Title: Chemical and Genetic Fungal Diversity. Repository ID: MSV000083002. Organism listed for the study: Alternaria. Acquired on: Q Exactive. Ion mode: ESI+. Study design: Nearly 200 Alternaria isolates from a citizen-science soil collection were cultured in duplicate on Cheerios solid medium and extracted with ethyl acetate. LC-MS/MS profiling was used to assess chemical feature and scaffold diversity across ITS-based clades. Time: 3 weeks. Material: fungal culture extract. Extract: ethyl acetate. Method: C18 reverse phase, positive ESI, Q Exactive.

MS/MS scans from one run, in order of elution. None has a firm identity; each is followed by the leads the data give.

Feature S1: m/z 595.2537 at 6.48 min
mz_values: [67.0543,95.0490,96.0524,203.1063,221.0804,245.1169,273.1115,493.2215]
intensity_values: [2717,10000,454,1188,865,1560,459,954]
assignment: ["C5H7+","C6H7O+",null,"C13H15O2+","C12H13O4+","C15H17O3+","C16H17O4+","C29H33O7+"]
Interpretation: Tentative composition C33H39O10+. Estimated probability 0.79.

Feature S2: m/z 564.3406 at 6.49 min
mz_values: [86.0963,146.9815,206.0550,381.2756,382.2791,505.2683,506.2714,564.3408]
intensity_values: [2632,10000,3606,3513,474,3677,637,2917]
assignment: ["C5H12N+","C2H5NaO4P+","C5H14NNaO4P+",null,null,"C26H43NaO6P+ loss of C3H9N",null,"precursor"]
Interpretation: Tentative composition C29H52NNaO6P+. This ion alone may not settle the call. Estimated probability 0.69.

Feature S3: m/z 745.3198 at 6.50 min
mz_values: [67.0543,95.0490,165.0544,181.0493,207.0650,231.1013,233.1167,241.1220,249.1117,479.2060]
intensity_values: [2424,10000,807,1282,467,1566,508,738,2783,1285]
assignment: ["C5H7+","C6H7O+","C9H9O3+","C9H9O4+","C11H11O4+","C14H15O3+","C14H17O3+","C16H17O2+","C14H17O4+","C28H31O7+"]
Interpretation: Likely formula C42H48O12 ([M+H]+, ion C42H49O12+). Estimated probability 0.80.
Ranked candidates for C42H48O12 [M+H]+: CC=CC=CC(O)=C1C(=O)C2(C)C(=O)C(C)(O)C1C(C(=O)C1=C(O)C3(C)C4C(=C(O)C=CC=CC)C(O)=C(C)C(=O)C4(C)OC3(O)C(C)C1=O)C2C=CC (in silico) (12%); CC=CC=CC(O)=C1C(=O)C2(C)C(=O)C(C)(O)C1C(C(=O)C1=C(O)C3(C)C(OC4(C)C(O)=C(C)C(=O)C(=C(O)C=CC=CC)C43)C(C)(O)C1=O)C2C=CC (in silico) (3%); other (85%)

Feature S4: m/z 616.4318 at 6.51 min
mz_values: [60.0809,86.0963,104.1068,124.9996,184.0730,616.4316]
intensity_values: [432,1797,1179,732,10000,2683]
assignment: ["C3H10N+","C5H12N+","C5H14NO+","C2H6O4P+","C5H15NO4P+","precursor"]
Interpretation: A weak lead: LPC 25:3 or its isomer PC O-25:3, C33H62NO7P, [M+H]+. Estimated probability 0.64.

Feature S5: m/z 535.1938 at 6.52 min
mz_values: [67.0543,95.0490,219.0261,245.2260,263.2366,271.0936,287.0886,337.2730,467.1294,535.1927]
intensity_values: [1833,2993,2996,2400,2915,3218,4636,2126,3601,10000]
assignment: ["C5H7+","C6H7O+","C9H8NaO5+",null,null,"C14H16NaO4+","C14H16NaO5+",null,"C23H24NaO9+ loss of C5H8","precursor"]
Interpretation: Likely formula C28H32O9 ([M+Na]+, ion C28H32NaO9+). This scan alone may not settle the call. Estimated probability 0.72.
Ranked candidates for C28H32O9 [M+Na]+: Bisvertinolone, CC=CC=CC(O)=C1C(=O)C(C)(O)C2(O)OC3(C)C(=O)C(C)=C(O)C(=C(O)C=CC=CC)C3C2(C)C1=O (15%); other (85%)

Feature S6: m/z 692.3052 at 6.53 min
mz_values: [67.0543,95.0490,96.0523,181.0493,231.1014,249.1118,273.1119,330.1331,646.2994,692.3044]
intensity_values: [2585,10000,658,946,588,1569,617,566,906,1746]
assignment: ["C5H7+","C6H7O+",null,"C9H9O4+","C14H15O3+","C14H17O4+","C16H17O4+","C18H20NO5+","C37H44NO9+ loss of CH2O2","precursor"]
Interpretation: Likely formula C38H42O11 ([M+NH4]+, ion C38H46NO11+). Estimated probability 0.80.

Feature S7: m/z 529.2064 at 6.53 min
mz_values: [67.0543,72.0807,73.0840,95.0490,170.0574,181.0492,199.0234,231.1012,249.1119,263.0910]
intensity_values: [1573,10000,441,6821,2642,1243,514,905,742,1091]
assignment: ["C5H7+",null,null,"C6H7O+","C8H10O4+•","C9H9O4+","C8H7O6+","C14H15O3+","C14H17O4+","C14H15O5+"]
Interpretation: Tentative composition C28H33O10+. This ion alone may not settle the call. Estimated probability 0.82.

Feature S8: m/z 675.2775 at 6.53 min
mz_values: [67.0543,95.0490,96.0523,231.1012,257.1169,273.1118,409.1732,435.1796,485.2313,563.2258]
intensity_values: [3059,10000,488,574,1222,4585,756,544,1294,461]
assignment: ["C5H7+","C6H7O+",null,"C14H15O3+","C16H17O3+","C16H17O4+",null,"C26H27O6+","C31H33O5+","C32H35O9+"]
Interpretation: Tentative composition C38H43O11+. This ion alone may not settle the call. Estimated probability 0.76.

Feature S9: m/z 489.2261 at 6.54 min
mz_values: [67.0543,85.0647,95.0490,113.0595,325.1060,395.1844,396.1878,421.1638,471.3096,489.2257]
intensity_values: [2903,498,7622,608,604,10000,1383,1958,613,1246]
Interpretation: Precursor loses C5H8 to 421.1638. Candidate ion formulas, none certain: C30H33O6+, score 0.77. Under C30H33O6+: main product ions: 421.1638 C25H25O6+, 395.1844 C24H27O5+, 325.1060 C19H17O5+, 113.0595 C6H9O2+, 95.0490 C6H7O+, 85.0647 C5H9O+, 67.0543 C5H7+. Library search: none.

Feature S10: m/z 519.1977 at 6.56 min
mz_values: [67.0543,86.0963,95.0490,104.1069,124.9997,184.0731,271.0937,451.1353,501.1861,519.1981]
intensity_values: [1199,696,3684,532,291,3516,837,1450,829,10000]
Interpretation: Precursor loses C5H8 to 451.1353. Small ions: 104.1069 C5H14NO+, 95.0490 C6H7O+, 86.0963 C5H12N+, 67.0543 C5H7+. No confident formula. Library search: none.

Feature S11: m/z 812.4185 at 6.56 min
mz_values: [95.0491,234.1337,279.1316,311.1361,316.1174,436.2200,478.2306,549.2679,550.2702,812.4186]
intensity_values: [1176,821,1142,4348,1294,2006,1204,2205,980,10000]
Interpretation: Small ions: 95.0491 C6H7O+. No confident formula. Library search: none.

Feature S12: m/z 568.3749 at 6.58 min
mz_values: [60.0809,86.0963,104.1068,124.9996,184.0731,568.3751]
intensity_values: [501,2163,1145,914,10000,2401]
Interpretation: Candidate ion formulas, none certain: C31H55NO6P+, score 0.82. Top candidate: [M+H]+ of C31H54NO6P. Under C31H55NO6P+: fragments: 184.0731 C5H15NO4P+, 124.9996 C2H6O4P+, 104.1068 C5H14NO+, 86.0963 C5H12N+, 60.0809 C3H10N+. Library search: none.

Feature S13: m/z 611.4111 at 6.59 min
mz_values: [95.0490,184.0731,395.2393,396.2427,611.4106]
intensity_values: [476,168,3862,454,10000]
assignment: ["C6H7O+",null,"C18H31N6O4+",null,"precursor"]
Interpretation: Tentative composition C30H55N6O7+. This ion alone may not settle the call. Estimated probability 0.73.

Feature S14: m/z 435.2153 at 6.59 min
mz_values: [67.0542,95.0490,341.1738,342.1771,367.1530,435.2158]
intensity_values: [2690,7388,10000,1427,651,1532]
assignment: ["C5H7+","C6H7O+","C21H25O4+ loss of C6H6O",null,"C22H23O5+ loss of C5H8","precursor"]
Interpretation: Tentative composition C27H31O5+. This ion alone may not settle the call. Estimated probability 0.88.

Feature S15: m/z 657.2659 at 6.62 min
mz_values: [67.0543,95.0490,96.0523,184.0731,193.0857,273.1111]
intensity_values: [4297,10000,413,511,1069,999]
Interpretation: Small ions: 95.0490 C6H7O+, 67.0543 C5H7+. No confident formula. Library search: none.
